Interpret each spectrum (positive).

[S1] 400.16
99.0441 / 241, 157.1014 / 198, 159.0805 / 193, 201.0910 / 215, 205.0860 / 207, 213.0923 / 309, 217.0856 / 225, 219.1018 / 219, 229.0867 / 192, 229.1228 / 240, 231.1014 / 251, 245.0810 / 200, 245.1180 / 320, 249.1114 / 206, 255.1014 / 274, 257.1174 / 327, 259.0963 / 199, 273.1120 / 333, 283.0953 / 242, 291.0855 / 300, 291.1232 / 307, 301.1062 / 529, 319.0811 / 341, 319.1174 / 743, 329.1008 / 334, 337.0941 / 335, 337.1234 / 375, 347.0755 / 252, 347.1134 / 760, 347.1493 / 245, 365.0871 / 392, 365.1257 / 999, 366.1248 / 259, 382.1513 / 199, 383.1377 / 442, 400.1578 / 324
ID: By mass alone: 157.1014 C12H13+, 99.0441 C5H7O2+. RT = 3.0 min

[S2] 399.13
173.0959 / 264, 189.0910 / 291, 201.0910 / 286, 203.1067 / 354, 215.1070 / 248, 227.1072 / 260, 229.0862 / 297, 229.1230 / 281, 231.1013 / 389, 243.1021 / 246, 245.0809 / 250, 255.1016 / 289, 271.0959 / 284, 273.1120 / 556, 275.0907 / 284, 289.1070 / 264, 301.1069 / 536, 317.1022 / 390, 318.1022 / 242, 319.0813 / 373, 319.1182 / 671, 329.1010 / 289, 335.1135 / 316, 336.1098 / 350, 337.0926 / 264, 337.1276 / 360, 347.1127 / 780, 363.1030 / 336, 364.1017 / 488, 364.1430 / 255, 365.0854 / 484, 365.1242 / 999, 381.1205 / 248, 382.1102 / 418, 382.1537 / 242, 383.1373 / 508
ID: Reads as metal adduct ion. (p = 0.73). RT = 3.0 min

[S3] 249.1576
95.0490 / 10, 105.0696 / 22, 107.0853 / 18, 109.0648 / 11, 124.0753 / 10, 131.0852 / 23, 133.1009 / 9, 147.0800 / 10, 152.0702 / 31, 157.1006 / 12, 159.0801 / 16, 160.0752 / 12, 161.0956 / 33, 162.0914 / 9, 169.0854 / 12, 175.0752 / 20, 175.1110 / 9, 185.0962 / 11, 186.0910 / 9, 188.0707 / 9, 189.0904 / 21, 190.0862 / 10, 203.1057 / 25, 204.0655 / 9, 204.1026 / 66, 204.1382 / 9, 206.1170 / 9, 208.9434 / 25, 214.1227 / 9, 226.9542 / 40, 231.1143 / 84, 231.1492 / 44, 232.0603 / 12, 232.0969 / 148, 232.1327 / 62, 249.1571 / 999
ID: By mass alone: 157.1006 C12H13+, 133.1009 C10H13+, 131.0852 C10H11+, 109.0648 C7H9O+, 107.0853 C8H11+, 105.0696 C8H9+. RT = 2.9 min

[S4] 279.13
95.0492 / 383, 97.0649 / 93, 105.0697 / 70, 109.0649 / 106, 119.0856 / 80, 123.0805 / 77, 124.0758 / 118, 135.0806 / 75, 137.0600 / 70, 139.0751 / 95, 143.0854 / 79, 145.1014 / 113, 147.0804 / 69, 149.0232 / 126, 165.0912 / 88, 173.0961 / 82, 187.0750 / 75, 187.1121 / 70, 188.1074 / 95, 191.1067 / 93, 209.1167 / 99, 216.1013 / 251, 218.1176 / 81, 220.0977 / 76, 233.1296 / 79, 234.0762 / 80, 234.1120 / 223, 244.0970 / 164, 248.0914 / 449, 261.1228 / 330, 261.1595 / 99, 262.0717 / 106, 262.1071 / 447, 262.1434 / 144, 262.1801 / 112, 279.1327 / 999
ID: Reads as calcium adduct ion (CaC11H27O3S+). (p = 0.53). RT = 3.0 min

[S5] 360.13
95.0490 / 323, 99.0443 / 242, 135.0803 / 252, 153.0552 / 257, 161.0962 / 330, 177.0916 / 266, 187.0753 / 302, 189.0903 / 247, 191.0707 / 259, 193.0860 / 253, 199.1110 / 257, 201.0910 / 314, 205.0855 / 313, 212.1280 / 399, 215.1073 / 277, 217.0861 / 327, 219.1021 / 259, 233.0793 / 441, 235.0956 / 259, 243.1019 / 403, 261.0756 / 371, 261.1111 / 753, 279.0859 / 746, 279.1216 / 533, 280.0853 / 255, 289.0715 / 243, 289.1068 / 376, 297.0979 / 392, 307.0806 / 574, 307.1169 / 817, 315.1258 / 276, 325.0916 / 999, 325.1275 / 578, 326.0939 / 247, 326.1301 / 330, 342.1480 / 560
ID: By mass alone: 153.0552 C8H9O3+, 99.0443 C5H7O2+. RT = 3.0 min

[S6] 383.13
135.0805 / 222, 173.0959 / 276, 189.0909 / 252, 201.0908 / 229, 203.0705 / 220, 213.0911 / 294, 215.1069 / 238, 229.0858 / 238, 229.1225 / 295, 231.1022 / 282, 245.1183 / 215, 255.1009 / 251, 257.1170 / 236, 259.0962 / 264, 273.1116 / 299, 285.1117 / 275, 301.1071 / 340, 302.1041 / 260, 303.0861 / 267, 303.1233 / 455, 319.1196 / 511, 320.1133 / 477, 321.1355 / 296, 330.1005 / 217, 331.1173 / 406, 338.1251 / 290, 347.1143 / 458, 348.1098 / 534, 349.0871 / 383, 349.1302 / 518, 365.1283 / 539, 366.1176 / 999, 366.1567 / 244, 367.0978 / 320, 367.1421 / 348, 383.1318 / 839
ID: Reads as calcium adduct ion (CaC16H27N2O4S+). (p = 0.70). RT = 2.9 min

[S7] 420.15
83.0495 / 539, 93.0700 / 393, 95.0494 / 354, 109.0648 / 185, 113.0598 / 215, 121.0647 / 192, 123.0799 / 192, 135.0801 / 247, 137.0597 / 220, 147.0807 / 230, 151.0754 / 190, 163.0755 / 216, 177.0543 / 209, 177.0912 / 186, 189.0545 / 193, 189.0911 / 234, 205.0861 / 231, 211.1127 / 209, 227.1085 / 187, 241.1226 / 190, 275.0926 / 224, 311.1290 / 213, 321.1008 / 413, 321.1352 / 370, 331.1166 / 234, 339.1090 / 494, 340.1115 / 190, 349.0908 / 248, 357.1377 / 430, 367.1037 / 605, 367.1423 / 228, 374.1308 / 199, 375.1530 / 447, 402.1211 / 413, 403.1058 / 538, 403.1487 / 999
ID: By mass alone: 113.0598 C6H9O2+, 109.0648 C7H9O+, 95.0494 C6H7O+, 93.0700 C7H9+, 83.0495 C5H7O+. RT = 2.9 min

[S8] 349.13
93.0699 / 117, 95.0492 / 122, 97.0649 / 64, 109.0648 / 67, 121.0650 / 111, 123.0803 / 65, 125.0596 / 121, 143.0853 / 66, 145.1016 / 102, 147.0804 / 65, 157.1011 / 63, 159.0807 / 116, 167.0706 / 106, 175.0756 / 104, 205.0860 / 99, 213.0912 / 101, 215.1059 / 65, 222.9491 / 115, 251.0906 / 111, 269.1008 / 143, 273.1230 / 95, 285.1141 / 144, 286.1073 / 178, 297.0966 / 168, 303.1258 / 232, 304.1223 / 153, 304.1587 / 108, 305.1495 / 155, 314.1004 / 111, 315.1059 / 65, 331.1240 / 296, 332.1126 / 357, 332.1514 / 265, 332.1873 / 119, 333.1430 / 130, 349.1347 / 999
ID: By mass alone: 157.1011 C12H13+, 145.1016 C11H13+, 143.0853 C11H11+, 121.0650 C8H9O+, 109.0648 C7H9O+, 97.0649 C6H9O+, 95.0492 C6H7O+, 93.0699 C7H9+. RT = 3.0 min

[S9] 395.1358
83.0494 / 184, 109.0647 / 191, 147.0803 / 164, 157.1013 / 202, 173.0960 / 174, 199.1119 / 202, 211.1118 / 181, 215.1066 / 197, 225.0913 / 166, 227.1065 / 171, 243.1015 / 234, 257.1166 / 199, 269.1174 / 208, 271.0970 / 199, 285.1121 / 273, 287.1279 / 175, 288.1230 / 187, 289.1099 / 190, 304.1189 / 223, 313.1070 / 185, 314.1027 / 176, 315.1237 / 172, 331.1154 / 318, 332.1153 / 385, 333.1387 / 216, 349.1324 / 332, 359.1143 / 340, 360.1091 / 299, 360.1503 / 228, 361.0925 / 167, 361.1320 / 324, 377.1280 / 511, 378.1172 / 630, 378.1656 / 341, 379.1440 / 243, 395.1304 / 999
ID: By mass alone: 157.1013 C12H13+, 83.0494 C5H7O+. RT = 3.0 min

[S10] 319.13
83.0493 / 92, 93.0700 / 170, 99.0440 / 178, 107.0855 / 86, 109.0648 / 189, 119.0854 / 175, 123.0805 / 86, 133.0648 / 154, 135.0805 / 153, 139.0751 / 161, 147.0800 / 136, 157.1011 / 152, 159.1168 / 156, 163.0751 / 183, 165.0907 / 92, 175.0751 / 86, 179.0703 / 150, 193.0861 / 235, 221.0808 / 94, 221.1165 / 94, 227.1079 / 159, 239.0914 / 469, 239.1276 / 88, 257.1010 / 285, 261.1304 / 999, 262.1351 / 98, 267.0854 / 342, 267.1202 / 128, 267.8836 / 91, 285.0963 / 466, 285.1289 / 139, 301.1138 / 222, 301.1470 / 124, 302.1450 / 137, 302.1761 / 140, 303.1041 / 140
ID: By mass alone: 159.1168 C12H15+, 157.1011 C12H13+, 135.0805 C9H11O+, 123.0805 C8H11O+, 119.0854 C9H11+, 109.0648 C7H9O+, 107.0855 C8H11+, 99.0440 C5H7O2+, 93.0700 C7H9+, 83.0493 C5H7O+. RT = 3.0 min

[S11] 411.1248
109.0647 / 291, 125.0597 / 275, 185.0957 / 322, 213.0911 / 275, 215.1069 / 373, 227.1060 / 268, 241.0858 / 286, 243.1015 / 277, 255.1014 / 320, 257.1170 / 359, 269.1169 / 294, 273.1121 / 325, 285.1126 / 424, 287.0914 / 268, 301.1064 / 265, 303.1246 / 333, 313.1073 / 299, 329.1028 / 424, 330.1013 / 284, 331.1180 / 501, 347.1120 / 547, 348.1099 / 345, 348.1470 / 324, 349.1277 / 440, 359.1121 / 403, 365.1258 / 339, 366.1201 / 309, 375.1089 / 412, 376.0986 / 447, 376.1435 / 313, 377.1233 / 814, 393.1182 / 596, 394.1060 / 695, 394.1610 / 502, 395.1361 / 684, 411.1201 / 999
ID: Reads as metal adduct ion. (p = 0.64). RT = 2.9 min

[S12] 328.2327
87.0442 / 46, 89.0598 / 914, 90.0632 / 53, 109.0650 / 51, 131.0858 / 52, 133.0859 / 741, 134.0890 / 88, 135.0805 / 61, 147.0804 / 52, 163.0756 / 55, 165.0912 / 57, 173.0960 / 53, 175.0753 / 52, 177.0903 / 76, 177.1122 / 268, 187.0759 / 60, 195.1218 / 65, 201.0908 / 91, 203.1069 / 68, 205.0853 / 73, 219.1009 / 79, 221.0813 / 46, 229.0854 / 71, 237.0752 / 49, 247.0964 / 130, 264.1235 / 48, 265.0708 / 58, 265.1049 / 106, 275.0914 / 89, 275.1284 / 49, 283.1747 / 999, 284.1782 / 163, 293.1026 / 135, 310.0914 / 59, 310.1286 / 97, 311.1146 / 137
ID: By mass alone: 109.0650 C7H9O+, 89.0598 C4H9O2+. Often a marker: 89.0598 (polyethylene glycol unit); isomers are possible. RT = 2.9 min

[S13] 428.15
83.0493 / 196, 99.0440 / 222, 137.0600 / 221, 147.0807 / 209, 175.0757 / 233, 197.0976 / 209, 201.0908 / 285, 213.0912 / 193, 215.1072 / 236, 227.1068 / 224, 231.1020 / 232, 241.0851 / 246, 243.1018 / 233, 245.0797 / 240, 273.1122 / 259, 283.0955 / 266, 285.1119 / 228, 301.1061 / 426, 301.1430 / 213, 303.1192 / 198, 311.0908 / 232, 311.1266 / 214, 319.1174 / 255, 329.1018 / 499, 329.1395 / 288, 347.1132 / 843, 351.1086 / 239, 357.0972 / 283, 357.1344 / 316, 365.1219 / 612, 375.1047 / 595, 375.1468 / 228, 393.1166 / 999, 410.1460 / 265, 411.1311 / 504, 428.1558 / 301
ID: Reads as calcium adduct ion (CaC14H32N2O8S+). (p = 0.65). RT = 2.9 min

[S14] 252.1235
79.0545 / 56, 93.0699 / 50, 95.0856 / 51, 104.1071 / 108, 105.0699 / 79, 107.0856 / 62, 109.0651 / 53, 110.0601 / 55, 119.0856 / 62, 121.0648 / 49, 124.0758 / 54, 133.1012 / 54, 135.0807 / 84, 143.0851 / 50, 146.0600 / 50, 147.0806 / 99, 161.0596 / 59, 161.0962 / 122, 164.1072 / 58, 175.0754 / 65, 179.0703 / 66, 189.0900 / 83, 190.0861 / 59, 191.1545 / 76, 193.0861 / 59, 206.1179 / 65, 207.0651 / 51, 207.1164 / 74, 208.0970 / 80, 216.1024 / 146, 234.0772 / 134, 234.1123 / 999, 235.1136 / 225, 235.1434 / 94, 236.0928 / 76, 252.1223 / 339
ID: By mass alone: 164.1072 C10H14NO+, 143.0851 C11H11+, 135.0807 C9H11O+, 133.1012 C10H13+, 124.0758 C7H10NO+, 119.0856 C9H11+, 110.0601 C6H8NO+, 109.0651 C7H9O+, 107.0856 C8H11+, 105.0699 C8H9+, 104.1071 C5H14NO+, 95.0856 C7H11+, 93.0699 C7H9+, 79.0545 C6H7+. RT = 2.9 min

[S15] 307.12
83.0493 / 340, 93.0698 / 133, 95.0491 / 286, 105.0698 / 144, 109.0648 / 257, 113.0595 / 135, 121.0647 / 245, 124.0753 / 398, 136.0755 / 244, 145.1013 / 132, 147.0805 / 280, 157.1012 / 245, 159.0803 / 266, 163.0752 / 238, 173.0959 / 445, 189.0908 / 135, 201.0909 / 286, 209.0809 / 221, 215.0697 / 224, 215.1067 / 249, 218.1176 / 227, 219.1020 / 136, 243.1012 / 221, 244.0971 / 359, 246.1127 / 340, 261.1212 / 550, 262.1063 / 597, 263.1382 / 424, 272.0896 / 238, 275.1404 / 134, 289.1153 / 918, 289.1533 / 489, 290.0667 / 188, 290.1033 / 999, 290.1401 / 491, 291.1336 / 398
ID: By mass alone: 157.1012 C12H13+, 145.1013 C11H13+, 109.0648 C7H9O+, 105.0698 C8H9+, 93.0698 C7H9+, 83.0493 C5H7O+. RT = 3.0 min

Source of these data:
Source given for the study: environmental samples
Instrument: Q Exactive
Preparation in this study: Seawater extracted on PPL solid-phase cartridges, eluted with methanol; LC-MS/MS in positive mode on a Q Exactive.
Method: positive mode
Material: seawater dissolved organic matter
Extract: PPL solid-phase extraction
Project: Marine DOM Hawaii K-Bay Survey
